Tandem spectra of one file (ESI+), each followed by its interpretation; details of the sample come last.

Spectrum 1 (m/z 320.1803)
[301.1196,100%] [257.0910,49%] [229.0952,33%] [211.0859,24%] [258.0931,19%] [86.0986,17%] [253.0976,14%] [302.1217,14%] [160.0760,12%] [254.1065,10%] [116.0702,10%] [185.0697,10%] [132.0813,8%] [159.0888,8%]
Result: Best ion formula, uncertain: C13H26N3O6+. The call may need more than this one scan. Some main peaks are unassigned, so the spectrum may be mixed. Eluted at 0.8 min.

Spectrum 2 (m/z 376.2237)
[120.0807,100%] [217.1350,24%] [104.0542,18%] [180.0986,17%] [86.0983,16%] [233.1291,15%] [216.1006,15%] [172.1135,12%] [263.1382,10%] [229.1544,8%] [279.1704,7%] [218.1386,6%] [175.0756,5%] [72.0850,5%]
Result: Small ions: 120.0807 C8H10N+. Often a marker: 120.0807 (phenylalanine immonium); isomers are possible. Formula candidates: C18H35NO5P+, score 0.26. Eluted at 3.4 min.

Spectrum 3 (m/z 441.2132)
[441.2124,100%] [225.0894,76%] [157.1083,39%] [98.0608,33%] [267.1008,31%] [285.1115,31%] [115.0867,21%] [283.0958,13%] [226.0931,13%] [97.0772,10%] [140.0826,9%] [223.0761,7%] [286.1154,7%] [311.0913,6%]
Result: Best ion formula, uncertain: C23H29N4O5+. A better scan would help confirm this. Eluted at 3.4 min.
Peaks:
- 98.0608 = C5H8NO+
- 115.0867 = C5H11N2O+
- 157.1083 = C6H13N4O+
- 223.0761 = C15H11O2+
- 225.0894 = C13H11N3O+•
- 267.1008 = C17H15O3+
- 283.0958 = C17H15O4+
- 285.1115 = C17H17O4+
- 311.0913 = C18H15O5+
- 441.2124 = C23H29N4O5+ precursor

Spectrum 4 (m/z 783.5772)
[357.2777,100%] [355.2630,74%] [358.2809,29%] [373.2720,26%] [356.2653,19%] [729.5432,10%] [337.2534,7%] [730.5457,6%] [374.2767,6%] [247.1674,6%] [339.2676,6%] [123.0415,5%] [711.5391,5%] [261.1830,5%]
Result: Best ion formula, uncertain: C48H79O8+. Eluted at 7.6 min.
Peaks:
- 337.2534 = C24H33O+
- 339.2676 = C24H35O+
- 355.2630 = C24H35O2+
- 357.2777 = C24H37O2+
- 373.2720 = C24H37O3+
- 729.5432 = C48H73O5+ (loss of 3 H2O)
Ranked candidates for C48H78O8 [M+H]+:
- CC(CCC(=O)O)C1CCC2C3C(O)CC4CC(OC(=O)CCC(C)C5CCC6C7C(O)CC8CC(O)CCC8(C)C7CC(O)C56C)CCC4(C)C3CCC12C, p=25%
- CC(CCC(=O)OC(=O)CCC(C)C1CCC2C3C(O)CC4CC(O)CCC4(C)C3CC(O)C12C)C1CCC2C3C(O)CC4CC(O)CCC4(C)C3CCC12C, p=16%
- CC(CCC(=O)OC1CCC2(C)C(C1)CC(O)C1C2CC(O)C2(C)C(C(C)CCC(=O)O)CCC12)C1CCC2C3C(O)CC4CC(O)CCC4(C)C3CCC12C, p=12%
- CC(CCC(=O)OC1CCC2(C)C(C1)CC(O)C1C2CC(O)C2(C)C(C(C)CCC(=O)O)CCC12)C1CCC2C3CCC4CC(O)CCC4(C)C3CC(O)C12C, p=5%
- other, p=42%

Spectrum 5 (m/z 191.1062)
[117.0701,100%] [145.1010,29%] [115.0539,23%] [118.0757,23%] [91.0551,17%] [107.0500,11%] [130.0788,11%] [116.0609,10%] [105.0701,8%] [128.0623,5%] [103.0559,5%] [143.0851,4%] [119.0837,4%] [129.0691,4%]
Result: Likely formula C12H14O2 ([M+H]+, ion C12H15O2+). A better scan would help confirm this. Eluted at 4.1 min.
Peaks:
- 91.0551 = C7H7+
- 105.0701 = C8H9+ (loss of C4H6O2)
- 115.0539 = C9H7+ (loss of C3H8O2)
- 117.0701 = C9H9+ (loss of C3H6O2)
- 143.0851 = C11H11+ (loss of CH4O2)
- 145.1010 = C11H13+ (loss of CH2O2)

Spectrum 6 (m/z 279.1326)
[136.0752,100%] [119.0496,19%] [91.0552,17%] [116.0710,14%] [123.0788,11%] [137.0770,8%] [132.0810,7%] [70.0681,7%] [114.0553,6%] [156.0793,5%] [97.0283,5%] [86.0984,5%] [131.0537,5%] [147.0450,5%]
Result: [M+H]+ of C14H18N2O4; probably tyrosyl-proline, NC(Cc1ccc(O)cc1)C(=O)N1CCCC1C(=O)O or a near isomer. Class: Carboxylic acids and derivatives. A better scan would help confirm this. Eluted at 0.7 min.
Peaks:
- 97.0283 = C5H5O2+
- 114.0553 = C5H8NO2+
- 116.0710 = C5H10NO2+
- 119.0496 = C8H7O+
- 132.0810 = C9H10N+
- 136.0752 = C8H10NO+
Ranked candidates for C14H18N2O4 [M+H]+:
- tyrosyl-proline, NC(Cc1ccc(O)cc1)C(=O)N1CCCC1C(=O)O, p=89%
- other, p=11%

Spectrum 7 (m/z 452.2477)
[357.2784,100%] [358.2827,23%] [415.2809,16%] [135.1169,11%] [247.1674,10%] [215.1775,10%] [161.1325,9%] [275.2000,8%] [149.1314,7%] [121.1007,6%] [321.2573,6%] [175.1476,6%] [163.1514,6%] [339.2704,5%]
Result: Small ions: 161.1325 C12H17+, 135.1169 C10H15+, 121.1007 C9H13+. Eluted at 6.0 min.

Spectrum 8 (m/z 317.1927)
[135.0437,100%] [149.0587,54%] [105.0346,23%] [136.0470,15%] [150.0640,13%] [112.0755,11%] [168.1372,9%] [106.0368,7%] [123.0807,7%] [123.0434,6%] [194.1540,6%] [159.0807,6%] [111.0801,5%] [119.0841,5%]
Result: Best ion formula, uncertain: C19H26NO3+. The selected precursor is its M+1 isotope peak. Eluted at 6.2 min.

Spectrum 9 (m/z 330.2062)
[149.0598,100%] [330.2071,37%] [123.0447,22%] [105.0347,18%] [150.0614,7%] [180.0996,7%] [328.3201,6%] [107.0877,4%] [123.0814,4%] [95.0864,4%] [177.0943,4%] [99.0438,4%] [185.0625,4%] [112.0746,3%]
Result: The ion is C20H28NO3+. A better scan would help confirm this. Eluted at 5.5 min.
Peaks:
- 123.0447 = C7H7O2+
- 149.0598 = C9H9O2+
- 330.2071 = C20H28NO3+ precursor

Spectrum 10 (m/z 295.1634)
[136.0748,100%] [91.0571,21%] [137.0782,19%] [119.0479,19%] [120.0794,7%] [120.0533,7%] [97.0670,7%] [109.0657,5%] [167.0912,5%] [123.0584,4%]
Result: Best ion formula, uncertain: C15H23N2O4+. A better scan would help confirm this. Eluted at 2.2 min.
Peaks:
- 109.0657 = C7H9O+
- 136.0748 = C8H10NO+

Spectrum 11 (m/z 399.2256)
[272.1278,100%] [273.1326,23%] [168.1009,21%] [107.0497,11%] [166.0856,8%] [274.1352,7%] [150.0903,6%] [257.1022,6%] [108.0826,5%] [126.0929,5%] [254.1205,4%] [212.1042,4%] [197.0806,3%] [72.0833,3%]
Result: Likely formula C23H30N2O4 ([M+H]+, ion C23H31N2O4+). A better scan would help confirm this. Eluted at 4.6 min.
Peaks:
- 107.0497 = C7H7O+
- 150.0903 = C9H12NO+
- 166.0856 = C9H12NO2+
- 168.1009 = C9H14NO2+
- 272.1278 = C16H18NO3+

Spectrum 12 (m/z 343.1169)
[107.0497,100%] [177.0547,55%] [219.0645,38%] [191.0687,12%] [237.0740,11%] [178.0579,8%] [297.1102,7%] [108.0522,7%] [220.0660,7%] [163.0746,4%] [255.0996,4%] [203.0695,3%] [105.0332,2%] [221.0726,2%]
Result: Likely formula C19H18O6 ([M+H]+, ion C19H19O6+). Eluted at 3.8 min.
Peaks:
- 107.0497 = C7H7O+
- 163.0746 = C10H11O2+
- 177.0547 = C10H9O3+
- 219.0645 = C12H11O4+

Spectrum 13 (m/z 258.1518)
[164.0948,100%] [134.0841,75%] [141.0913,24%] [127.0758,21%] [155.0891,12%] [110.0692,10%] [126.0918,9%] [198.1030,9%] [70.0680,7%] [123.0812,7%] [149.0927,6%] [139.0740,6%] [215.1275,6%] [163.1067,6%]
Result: Small ions: 141.0913 C8H13O2+, 127.0758 C7H11O2+, 126.0918 C7H12NO+. Eluted at 3.5 min.

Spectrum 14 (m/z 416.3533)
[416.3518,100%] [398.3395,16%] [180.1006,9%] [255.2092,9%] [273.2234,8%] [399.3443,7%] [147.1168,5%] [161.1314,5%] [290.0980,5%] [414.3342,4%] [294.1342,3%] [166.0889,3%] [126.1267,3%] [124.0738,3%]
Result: Small ions: 147.1168 C11H15+. Eluted at 4.4 min.

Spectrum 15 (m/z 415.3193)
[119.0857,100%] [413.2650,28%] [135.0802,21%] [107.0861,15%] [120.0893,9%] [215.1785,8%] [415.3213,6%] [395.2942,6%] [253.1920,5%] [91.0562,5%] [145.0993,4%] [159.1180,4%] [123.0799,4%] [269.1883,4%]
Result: Small ions: 135.0802 C9H11O+, 119.0857 C9H11+, 107.0861 C8H11+. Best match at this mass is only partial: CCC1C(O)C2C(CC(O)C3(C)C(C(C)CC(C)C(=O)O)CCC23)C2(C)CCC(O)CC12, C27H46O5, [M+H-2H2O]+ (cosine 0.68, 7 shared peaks). Eluted at 5.8 min.

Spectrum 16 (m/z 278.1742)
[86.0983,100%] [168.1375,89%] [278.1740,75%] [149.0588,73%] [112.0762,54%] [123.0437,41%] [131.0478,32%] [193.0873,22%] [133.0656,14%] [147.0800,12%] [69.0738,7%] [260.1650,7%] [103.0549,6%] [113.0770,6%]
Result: Small ions: 123.0437 C7H7O2+, 112.0762 C6H10NO+. Eluted at 4.4 min.

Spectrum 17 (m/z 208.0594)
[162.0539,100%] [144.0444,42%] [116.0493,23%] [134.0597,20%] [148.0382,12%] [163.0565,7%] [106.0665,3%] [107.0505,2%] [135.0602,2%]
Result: Precursor loses CH2O2 to 162.0539, C2H4O2 to 148.0382, CH2O2 + H2O to 144.0444, C2H2O3 to 134.0597. Small ions: 116.0493 C8H6N+. Eluted at 1.8 min.

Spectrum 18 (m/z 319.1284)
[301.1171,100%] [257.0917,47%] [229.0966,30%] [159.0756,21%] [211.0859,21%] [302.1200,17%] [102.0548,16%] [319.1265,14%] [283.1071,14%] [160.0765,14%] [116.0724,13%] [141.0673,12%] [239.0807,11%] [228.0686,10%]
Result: Best ion formula, uncertain: C16H19N2O5+. Eluted at 0.8 min.
Peaks:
- 102.0548 = C4H8NO2+
- 159.0756 = C6H11N2O3+
- 160.0765 = C10H10NO+
- 211.0859 = C13H11N2O+
- 229.0966 = C13H13N2O2+ (loss of C3H6O3)
- 239.0807 = C14H11N2O2+ (loss of C2H8O3)
- 257.0917 = C14H13N2O3+ (loss of C2H6O2)
- 283.1071 = C16H15N2O3+ (loss of 2 H2O)
- 301.1171 = C16H17N2O4+ (loss of H2O)
- 319.1265 = C16H19N2O5+ precursor

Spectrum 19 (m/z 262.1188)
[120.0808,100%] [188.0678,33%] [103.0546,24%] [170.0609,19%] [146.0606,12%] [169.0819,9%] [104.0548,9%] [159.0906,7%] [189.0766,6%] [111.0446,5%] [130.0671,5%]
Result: Small ions: 120.0808 C8H10N+, 111.0446 C6H7O2+, 103.0546 C8H7+. Often a marker: 120.0808 (phenylalanine immonium); isomers are possible. Eluted at 1.8 min.

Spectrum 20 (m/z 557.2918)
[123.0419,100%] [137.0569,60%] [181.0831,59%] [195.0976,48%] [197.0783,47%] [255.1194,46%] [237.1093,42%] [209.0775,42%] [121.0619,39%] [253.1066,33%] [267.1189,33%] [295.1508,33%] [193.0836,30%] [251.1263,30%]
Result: Formula candidates: C26H46NaO11+, score 0.20. Eluted at 11.6 min.

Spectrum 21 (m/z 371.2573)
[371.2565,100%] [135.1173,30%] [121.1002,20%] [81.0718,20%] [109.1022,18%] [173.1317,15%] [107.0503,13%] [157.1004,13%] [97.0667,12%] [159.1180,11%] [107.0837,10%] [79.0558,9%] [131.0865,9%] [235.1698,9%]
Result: The ion is C24H35O3+. Eluted at 6.9 min.

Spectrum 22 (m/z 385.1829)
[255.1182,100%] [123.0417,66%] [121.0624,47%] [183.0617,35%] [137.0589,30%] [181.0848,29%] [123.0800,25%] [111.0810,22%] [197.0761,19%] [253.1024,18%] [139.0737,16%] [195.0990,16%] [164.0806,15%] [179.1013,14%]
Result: Small ions: 111.0810 C7H11O+. Eluted at 9.5 min.

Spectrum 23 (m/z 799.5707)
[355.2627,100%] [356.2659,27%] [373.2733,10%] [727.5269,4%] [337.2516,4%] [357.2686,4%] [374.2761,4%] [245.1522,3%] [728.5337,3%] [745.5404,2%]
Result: Tentatively CC(CCC(=O)OC1CCC2(C)C(C1)CC(O)C1C2CC(O)C2(C)C(C(C)CCC(=O)O)CCC12)C1CCC2C3C(O)CC4CC(O)CCC4(C)C3CC(O)C12C or a related isomer (C48H78O9, [M+H]+). Eluted at 6.8 min.
Peaks:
- 337.2516 = C24H33O+
- 355.2627 = C24H35O2+
- 373.2733 = C24H37O3+
- 727.5269 = C48H71O5+ (loss of H8O4)
Ranked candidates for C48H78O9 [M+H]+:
- CC(CCC(=O)OC1CCC2(C)C(C1)CC(O)C1C2CC(O)C2(C)C(C(C)CCC(=O)O)CCC12)C1CCC2C3C(O)CC4CC(O)CCC4(C)C3CC(O)C12C, p=22%
- CC(CCC(=O)OC(=O)CCC(C)C1CCC2C3C(O)CC4CC(O)CCC4(C)C3CC(O)C12C)C1CCC2C3C(O)CC4CC(O)CCC4(C)C3CC(O)C12C, p=22%
- other, p=56%

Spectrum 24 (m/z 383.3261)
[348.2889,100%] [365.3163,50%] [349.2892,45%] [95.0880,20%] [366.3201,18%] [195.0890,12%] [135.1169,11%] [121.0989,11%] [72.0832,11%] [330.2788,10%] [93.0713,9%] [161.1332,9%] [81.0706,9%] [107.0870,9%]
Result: Precursor loses H2O to 365.3163, H2O + NH3 to 348.2889. Small ions: 135.1169 C10H15+. Eluted at 4.9 min.

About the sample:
Species: Homo sapiens
MS platform: maXis
Preparation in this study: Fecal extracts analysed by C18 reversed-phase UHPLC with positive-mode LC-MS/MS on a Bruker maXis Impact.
Treatment: baseline before ketone supplementation
Time: baseline
Material: feces
Method: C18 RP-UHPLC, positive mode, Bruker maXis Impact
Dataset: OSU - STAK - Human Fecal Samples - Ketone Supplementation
Keywords: fecal, ketone, human
MassIVE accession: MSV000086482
